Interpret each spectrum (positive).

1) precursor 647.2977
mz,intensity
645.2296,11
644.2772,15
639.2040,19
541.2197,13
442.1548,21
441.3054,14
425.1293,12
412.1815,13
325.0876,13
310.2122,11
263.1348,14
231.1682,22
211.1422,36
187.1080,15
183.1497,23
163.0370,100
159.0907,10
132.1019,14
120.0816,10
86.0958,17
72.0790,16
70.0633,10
Small ions: 120.0816 C8H10N+, 86.0958 C5H12N+. Possible markers: 86.0958 (leucine or isoleucine immonium). No formula scored well. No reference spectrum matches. Elutes at 4.1 min.

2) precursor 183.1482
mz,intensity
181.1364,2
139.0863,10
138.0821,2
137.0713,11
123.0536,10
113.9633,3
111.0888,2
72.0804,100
Small ions: 72.0804 C4H10N+. No formula scored well. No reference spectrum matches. Elutes at 3.8 min.

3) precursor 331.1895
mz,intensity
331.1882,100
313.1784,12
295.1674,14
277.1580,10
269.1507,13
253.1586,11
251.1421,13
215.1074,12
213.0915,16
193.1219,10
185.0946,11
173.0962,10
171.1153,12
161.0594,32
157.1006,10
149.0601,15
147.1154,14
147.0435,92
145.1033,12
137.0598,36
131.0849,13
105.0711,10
Best ion formula, uncertain: C20H27O4+. (p = 0.58). Elutes at 4.3 min.
Assigned peaks: 131.0849 C10H11+; 137.0598 C8H9O2+; 147.0435 C9H7O2+; 149.0601 C9H9O2+; 157.1006 C12H13+; 161.0594 C10H9O2+; 173.0962 C12H13O+; 193.1219 C12H17O2+; 213.0915 C14H13O2+; 215.1074 C14H15O2+; 251.1421 C18H19O+ loss of C2H8O3; 253.1586 C18H21O+ loss of C2H6O3; 277.1580 C20H21O+ loss of 3 H2O; 313.1784 C20H25O3+ loss of H2O; 331.1882 C20H27O4+ precursor

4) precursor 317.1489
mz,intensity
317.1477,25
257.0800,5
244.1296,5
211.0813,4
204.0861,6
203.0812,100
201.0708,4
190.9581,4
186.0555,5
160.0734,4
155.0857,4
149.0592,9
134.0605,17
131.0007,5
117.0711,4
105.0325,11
Formula candidates: C17H21N2O4+ (score 0.22, explains 63%). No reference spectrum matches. Elutes at 4.8 min.

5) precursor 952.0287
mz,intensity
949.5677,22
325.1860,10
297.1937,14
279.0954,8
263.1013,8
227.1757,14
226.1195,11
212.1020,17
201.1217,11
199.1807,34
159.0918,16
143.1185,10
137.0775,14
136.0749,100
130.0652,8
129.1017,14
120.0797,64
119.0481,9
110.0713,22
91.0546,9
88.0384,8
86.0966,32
Small ions: 159.0918 C10H11N2+, 143.1185 C7H15N2O+, 130.0652 C9H8N+, 91.0546 C7H7+, 88.0384 C3H6NO2+, 86.0966 C5H12N+. Possible markers: 159.0918 (tryptophan immonium), 86.0966 (leucine or isoleucine immonium). No formula scored well. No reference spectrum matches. Elutes at 5.0 min.

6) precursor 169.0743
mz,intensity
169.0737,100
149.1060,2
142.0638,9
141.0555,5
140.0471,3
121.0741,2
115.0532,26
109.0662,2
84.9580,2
Losses from the precursor: HCN to 142.0638. Small ions: 141.0555 C7H9O3+. No formula scored well. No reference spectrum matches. Elutes at 2.9 min.

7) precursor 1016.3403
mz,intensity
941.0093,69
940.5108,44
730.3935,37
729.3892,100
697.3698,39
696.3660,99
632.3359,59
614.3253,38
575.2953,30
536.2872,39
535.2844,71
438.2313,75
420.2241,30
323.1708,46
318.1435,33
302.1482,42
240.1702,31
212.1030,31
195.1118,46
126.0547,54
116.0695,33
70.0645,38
Small ions: 70.0645 C4H8N+. Possible markers: 70.0645 (proline immonium). No formula scored well. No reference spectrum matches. Elutes at 4.5 min.

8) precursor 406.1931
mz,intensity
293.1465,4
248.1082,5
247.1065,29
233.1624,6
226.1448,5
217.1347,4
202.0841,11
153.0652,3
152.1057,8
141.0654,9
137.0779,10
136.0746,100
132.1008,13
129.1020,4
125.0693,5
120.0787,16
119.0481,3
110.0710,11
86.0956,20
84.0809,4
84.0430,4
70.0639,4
Small ions: 141.0654 C6H9N2O2+, 110.0710 C5H8N3+, 86.0956 C5H12N+. Possible markers: 86.0956 (leucine or isoleucine immonium). No formula scored well. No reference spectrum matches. Elutes at 3.5 min.

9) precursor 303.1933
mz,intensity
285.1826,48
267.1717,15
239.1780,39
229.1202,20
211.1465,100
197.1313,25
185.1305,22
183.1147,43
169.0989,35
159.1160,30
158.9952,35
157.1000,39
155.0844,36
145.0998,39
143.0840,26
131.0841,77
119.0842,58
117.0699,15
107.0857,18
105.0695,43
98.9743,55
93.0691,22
Losses from the precursor: H2O to 285.1826, 2 H2O to 267.1717, CH2O2 + H2O to 239.1780. Small ions: 159.1160 C12H15+, 107.0857 C8H11+, 105.0695 C8H9+, 93.0691 C7H9+. No formula scored well. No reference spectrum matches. Elutes at 3.4 min.

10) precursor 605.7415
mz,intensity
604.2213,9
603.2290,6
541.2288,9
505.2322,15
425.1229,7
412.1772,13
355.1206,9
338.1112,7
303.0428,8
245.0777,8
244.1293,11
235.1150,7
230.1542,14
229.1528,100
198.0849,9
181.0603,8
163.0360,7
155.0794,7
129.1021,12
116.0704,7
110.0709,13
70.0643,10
Small ions: 116.0704 C5H10NO2+, 110.0709 C5H8N3+, 70.0643 C4H8N+. No formula scored well. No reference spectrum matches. Elutes at 3.4 min.

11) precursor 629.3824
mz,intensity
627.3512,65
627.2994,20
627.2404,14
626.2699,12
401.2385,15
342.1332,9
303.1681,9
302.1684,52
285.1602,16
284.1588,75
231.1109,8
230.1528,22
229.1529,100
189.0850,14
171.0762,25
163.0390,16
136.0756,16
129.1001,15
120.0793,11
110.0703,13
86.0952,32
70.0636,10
Small ions: 171.0762 C7H11N2O3+. No formula scored well. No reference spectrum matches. Elutes at 3.8 min.

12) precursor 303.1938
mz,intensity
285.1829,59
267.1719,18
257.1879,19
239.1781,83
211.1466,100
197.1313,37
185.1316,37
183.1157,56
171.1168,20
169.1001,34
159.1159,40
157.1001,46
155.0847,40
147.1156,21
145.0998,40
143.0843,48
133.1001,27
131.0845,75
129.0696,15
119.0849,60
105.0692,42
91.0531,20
Losses from the precursor: H2O to 285.1829, 2 H2O to 267.1719, CH2O2 to 257.1879, CH2O2 + H2O to 239.1781. Small ions: 171.1168 C13H15+, 155.0847 C12H11+, 129.0696 C10H9+, 119.0849 C9H11+, 105.0692 C8H9+. No formula scored well. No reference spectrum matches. Elutes at 3.8 min.

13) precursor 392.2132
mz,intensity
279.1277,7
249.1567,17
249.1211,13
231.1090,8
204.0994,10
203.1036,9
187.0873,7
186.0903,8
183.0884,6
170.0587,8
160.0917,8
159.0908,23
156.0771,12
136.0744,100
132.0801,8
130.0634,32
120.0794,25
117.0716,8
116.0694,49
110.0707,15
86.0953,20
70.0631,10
Small ions: 159.0908 C10H11N2+, 132.0801 C9H10N+, 110.0707 C5H8N3+. Possible markers: 159.0908 (tryptophan immonium), 110.0707 (histidine immonium). No formula scored well. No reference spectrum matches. Elutes at 2.9 min.

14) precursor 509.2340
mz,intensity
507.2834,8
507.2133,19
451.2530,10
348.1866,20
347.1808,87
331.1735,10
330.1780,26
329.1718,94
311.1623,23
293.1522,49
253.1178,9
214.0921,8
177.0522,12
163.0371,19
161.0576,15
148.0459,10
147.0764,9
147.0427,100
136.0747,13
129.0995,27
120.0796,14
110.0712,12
Losses from the precursor: C6H10O5 to 347.1808, C6H12O6 to 329.1718. Small ions: 147.0764 C5H11N2O3+. No formula scored well. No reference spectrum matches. Elutes at 3.5 min.

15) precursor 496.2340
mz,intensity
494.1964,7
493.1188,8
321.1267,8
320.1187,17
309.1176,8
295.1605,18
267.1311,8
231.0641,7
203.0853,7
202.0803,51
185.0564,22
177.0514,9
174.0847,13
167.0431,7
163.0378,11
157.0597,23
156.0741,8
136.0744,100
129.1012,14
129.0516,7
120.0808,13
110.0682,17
Small ions: 120.0808 C8H10N+. No formula scored well. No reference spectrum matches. Elutes at 3.0 min.

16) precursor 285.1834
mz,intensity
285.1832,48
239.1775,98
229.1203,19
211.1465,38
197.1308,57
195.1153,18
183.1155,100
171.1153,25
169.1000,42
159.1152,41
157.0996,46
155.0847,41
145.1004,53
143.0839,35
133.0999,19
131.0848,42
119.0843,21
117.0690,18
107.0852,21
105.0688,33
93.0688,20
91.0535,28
Losses from the precursor: CH2O2 to 239.1775, C4H8 to 229.1203. Small ions: 155.0847 C12H11+, 145.1004 C11H13+, 131.0848 C10H11+, 117.0690 C9H9+, 107.0852 C8H11+, 91.0535 C7H7+. Possible markers: 91.0535 (benzyl or tropylium). Formula candidates: C17H26NaO2+ (score 0.10, explains 79%). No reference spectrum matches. Elutes at 3.8 min.

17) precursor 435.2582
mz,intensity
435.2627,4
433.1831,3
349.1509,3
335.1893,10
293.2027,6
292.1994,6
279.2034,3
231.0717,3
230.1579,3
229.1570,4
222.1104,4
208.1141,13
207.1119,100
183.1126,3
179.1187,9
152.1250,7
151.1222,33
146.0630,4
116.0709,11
Small ions: 151.1222 C9H15N2+, 116.0709 C5H10NO2+. No formula scored well. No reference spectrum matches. Elutes at 4.7 min.

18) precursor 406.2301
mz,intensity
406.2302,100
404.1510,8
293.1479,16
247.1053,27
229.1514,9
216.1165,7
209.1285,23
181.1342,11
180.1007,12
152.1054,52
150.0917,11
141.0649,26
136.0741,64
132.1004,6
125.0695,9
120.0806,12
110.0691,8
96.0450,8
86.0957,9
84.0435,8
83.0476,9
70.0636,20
Small ions: 150.0917 C9H12NO+, 120.0806 C8H10N+, 96.0450 C5H6NO+, 86.0957 C5H12N+, 84.0435 C4H6NO+. Possible markers: 120.0806 (phenylalanine immonium). No formula scored well. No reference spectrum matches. Elutes at 3.5 min.

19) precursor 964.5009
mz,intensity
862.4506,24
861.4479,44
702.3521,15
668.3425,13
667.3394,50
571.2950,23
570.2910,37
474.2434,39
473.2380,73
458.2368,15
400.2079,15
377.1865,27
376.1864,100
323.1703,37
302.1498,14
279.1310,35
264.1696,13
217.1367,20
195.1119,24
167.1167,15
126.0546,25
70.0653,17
Small ions: 70.0653 C4H8N+. Possible markers: 70.0653 (proline immonium). No formula scored well. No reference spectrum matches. Elutes at 4.3 min.

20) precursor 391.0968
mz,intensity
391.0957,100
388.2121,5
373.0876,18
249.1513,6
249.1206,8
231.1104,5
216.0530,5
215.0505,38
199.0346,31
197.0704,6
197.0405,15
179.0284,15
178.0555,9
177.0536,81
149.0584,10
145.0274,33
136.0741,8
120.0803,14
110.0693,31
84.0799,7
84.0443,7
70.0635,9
Small ions: 120.0803 C8H10N+, 84.0799 C5H10N+, 84.0443 C4H6NO+. Possible markers: 120.0803 (phenylalanine immonium). No formula scored well. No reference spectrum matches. Elutes at 3.2 min.

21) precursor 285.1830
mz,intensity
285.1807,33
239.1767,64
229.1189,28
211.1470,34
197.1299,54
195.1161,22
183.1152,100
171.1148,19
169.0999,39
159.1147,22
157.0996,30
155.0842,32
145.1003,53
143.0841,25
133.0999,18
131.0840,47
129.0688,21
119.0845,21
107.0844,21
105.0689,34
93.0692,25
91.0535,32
Losses from the precursor: CH2O2 to 239.1767, C4H8 to 229.1189. Small ions: 145.1003 C11H13+, 93.0692 C7H9+, 91.0535 C7H7+. Possible markers: 91.0535 (benzyl or tropylium). Formula candidates: C17H26NaO2+ (score 0.10, explains 73%). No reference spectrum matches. Elutes at 3.4 min.

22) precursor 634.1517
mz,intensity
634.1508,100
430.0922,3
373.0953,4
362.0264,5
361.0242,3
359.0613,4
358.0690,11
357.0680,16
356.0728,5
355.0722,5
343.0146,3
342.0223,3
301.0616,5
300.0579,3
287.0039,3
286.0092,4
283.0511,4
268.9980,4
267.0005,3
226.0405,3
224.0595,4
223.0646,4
Formula candidates: C23H34NNaO16P+ (score 0.08, explains 100%). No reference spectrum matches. Elutes at 8.9 min.

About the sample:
Sample origin: Homo sapiens
Instrument: maXis
Time: time point 4
Extract: methanol
Material: saliva
Data set: SEED - Saliva Metabolomics
